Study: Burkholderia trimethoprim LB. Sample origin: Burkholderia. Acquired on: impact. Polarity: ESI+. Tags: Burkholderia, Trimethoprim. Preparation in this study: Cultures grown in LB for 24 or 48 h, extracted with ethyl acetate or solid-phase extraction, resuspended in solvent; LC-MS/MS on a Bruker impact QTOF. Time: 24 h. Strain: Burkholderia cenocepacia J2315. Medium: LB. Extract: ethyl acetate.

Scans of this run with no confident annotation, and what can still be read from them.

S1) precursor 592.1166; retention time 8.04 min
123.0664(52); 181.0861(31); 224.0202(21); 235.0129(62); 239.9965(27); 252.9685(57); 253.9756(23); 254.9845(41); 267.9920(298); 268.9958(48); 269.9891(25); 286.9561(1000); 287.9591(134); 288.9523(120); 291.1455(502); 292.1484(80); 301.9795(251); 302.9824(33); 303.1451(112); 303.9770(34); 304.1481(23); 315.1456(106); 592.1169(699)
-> Ranked ion formulas (unconfirmed): C23H30NO13S2+ 0.09; C26H26NO13S+ 0.08.

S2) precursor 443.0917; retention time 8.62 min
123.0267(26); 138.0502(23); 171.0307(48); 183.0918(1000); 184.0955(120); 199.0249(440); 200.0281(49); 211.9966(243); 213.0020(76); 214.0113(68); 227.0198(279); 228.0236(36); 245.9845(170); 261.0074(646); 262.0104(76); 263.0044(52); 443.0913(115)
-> Ranked ion formulas (unconfirmed): C21H19N2O7S+ 0.09.

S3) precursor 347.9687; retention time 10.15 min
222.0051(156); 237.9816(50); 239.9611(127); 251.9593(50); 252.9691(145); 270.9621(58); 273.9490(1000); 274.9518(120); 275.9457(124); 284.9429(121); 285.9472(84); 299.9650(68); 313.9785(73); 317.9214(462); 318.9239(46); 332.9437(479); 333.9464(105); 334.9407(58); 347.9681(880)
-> Reads as inorganic or metal-containing ion.

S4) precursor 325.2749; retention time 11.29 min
69.0704(34) [C5H9+]; 81.0700(41) [C6H9+]; 83.0858(94) [C6H11+]; 95.0862(125) [C7H11+]; 97.1027(34) [C7H13+]; 109.1018(33) [C8H13+]; 121.1017(50) [C9H13+]; 135.1188(37); 325.2742(1000) [C20H37O3+ precursor]
-> Likely formula C20H38O4 ([M+H-H2O]+, ion C20H37O3+). Likely class: Glycerolipids.
